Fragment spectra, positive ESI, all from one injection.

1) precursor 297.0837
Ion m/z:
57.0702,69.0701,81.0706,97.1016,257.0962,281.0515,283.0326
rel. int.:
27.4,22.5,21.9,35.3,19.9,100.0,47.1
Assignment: Reads as siloxane background ion. This scan alone may not settle the call. RT = 372 s Energy setting: 30.

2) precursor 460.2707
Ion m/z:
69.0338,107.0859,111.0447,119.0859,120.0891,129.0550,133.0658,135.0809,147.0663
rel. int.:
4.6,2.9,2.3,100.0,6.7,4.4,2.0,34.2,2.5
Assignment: Formula candidates: C26H38NO6+ (78% of fragment height). Under C26H38NO6+: peaks explained: 135.0809 C9H11O+, 129.0550 C6H9O3+, 119.0859 C9H11+, 69.0338 C4H5O+. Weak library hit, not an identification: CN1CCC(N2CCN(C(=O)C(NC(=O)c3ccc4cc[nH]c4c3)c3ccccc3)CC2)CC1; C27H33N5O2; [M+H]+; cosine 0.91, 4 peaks. RT = 350 s Energy setting: 30.

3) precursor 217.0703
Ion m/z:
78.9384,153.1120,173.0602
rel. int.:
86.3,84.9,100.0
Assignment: Tentative composition C8H10N4NaO2+. Another ion of the same compound would help confirm this. The spectrum may be mixed. RT = 371 s Energy setting: 30.

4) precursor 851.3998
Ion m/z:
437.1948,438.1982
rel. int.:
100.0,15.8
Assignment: Tentative composition C48H60NaO12+. This scan alone may not settle the call. RT = 351 s Energy setting: 30.
Peak formulas, by exact mass: 437.1948 C24H30NaO6+

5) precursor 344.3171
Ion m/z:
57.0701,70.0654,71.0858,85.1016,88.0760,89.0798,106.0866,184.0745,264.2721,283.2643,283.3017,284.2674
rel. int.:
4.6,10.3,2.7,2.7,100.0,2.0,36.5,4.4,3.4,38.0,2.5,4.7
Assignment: Tentatively N,N-bis(2-hydroxyethyl)hexadecanamide, CCCCCCCCCCCCCCCC(=O)N(CCO)CCO or a related isomer (C20H41NO3, [M+H]+). RT = 360 s Energy setting: 30.
Peak formulas, by exact mass: 283.2643 C18H35O2+ loss of C2H7NO; 106.0866 C4H12NO2+; 88.0760 C4H10NO+; 70.0654 C4H8N+; 57.0701 C4H9+
Candidates for C20H41NO3 [M+H]+, with the chance of each: 0.66 N,N-bis(2-hydroxyethyl)hexadecanamide, CCCCCCCCCCCCCCCC(=O)N(CCO)CCO; 0.04 2-(2-hydroxyethylamino)ethyl hexadecanoate, CCCCCCCCCCCCCCCC(=O)OCCNCCO (in silico); 0.30 none of these

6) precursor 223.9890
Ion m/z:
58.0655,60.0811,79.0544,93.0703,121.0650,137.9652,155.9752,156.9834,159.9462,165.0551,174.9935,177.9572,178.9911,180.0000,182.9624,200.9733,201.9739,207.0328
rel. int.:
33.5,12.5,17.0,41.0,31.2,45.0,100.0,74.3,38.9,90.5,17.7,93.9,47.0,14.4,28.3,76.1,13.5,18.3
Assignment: Reads as inorganic or metal-containing ion. This scan alone may not settle the call. RT = 371 s Energy setting: 30.

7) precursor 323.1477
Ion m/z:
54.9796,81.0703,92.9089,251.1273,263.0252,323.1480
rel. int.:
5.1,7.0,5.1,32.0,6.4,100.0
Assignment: Tentative composition C15H24NaO6+. RT = 357 s Energy setting: 30.

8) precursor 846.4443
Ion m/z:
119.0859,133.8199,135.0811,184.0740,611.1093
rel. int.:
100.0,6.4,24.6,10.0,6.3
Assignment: Tentative composition C48H64NO12+. Another ion of the same compound would help confirm this. RT = 352 s Energy setting: 30.
Peak formulas, by exact mass: 184.0740 C9H12O4+•; 135.0811 C9H11O+; 119.0859 C9H11+

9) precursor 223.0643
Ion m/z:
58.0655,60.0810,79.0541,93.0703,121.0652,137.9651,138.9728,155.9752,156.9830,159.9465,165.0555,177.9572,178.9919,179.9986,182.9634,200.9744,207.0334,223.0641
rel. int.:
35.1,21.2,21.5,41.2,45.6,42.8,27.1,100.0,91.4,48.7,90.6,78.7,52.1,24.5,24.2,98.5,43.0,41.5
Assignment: Reads as metal adduct ion. RT = 371 s Energy setting: 30.

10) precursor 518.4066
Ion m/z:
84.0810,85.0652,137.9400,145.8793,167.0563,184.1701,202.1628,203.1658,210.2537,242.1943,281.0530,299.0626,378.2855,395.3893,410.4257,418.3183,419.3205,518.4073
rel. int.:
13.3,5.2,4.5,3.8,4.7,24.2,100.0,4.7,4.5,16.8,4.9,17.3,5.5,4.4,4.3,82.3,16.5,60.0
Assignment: Low-mass fragments fit 85.0652 C5H9O+, 84.0810 C5H10N+. Formula candidates: C29H60NO2S2+ (62% of fragment height). RT = 367 s Energy setting: 30.

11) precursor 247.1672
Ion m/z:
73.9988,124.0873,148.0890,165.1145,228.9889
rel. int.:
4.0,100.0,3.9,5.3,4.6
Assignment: Tentative composition C12H19N6+. RT = 369 s Energy setting: 30.
Peak formulas, by exact mass: 165.1145 C8H13N4+ loss of C4H6N2; 124.0873 C6H10N3+

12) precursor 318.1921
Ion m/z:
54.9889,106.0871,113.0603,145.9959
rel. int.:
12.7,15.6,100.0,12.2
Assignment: Tentative composition C15H28NO6+. RT = 356 s Energy setting: 30.
Peak formulas, by exact mass: 113.0603 C6H9O2+; 106.0871 C4H12NO2+

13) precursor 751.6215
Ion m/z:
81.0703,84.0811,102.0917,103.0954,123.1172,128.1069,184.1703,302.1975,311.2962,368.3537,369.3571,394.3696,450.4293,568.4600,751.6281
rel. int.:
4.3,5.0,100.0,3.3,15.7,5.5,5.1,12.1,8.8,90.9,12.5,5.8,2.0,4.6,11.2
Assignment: Formula candidates: C44H83N2O7+ (83% of fragment height). Under C44H83N2O7+: peaks explained: 568.4600 C33H62NO6+, 394.3696 C25H48NO2+, 368.3537 C23H46NO2+, 311.2962 C20H39O2+, 302.1975 C15H28NO5+, 184.1703 C11H22NO+, 128.1069 C7H14NO+, 123.1172 C9H15+, 102.0917 C5H12NO+, 84.0811 C5H10N+, 81.0703 C6H9+. RT = 362 s Energy setting: 30.

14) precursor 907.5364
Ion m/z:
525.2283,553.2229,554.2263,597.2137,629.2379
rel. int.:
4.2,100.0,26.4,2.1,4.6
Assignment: Tentative composition C55H72N4NaO6+. RT = 365 s Energy setting: 30.
Peak formulas, by exact mass: 629.2379 C35H34N4NaO6+; 553.2229 C33H30N4NaO3+
Candidates for C55H72N4O6 [M+Na]+, with the chance of each: 0.13 Pheophytin-b, C=Cc1c(C)c2cc3nc(c4c5[nH]c(cc6nc(cc1[nH]2)C(C=O)=C6CC)c(C)c5C(=O)C4C(=O)OC)C(CCC(=O)OCC=C(C)CCCC(C)CCCC(C)CCCC(C)C)C3C; 0.87 none of these

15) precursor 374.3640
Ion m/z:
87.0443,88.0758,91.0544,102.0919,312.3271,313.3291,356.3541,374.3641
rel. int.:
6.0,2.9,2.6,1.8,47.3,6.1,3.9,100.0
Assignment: Tentatively 2-[hexadecyl-[2-(2-hydroxyethoxy)ethyl]amino]ethanol, CCCCCCCCCCCCCCCCN(CCO)CCOCCO or a related isomer (C22H47NO3, [M+H]+). RT = 353 s Energy setting: 30.
Peak formulas, by exact mass: 374.3641 C22H48NO3+ (precursor); 356.3541 C22H46NO2+ loss of H2O; 312.3271 C20H42NO+ loss of C2H6O2; 91.0544 C7H7+; 88.0758 C4H10NO+; 87.0443 C4H7O2+
Candidates for C22H47NO3 [M+H]+, with the chance of each: 0.68 2-[hexadecyl-[2-(2-hydroxyethoxy)ethyl]amino]ethanol, CCCCCCCCCCCCCCCCN(CCO)CCOCCO; 0.03 1-[bis(2-hydroxyethyl)amino]octadecan-2-ol, CCCCCCCCCCCCCCCCC(O)CN(CCO)CCO; 0.29 none of these

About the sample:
Source: Acinetobacter johnsonii
Mass spectrometer: Thermo Orbitrap Exploris 120
Run details: treatment: psychrophilic isolate inoculated, 6.5 C for 10 days; method: positive ion mode; material: sterilized milk culture; strain: isolate F22; group: psychrophile; chromatography: Reversed phase; ACQUITY UPLC HSS T3 (150 x 2.1mm,1.8um)
Study: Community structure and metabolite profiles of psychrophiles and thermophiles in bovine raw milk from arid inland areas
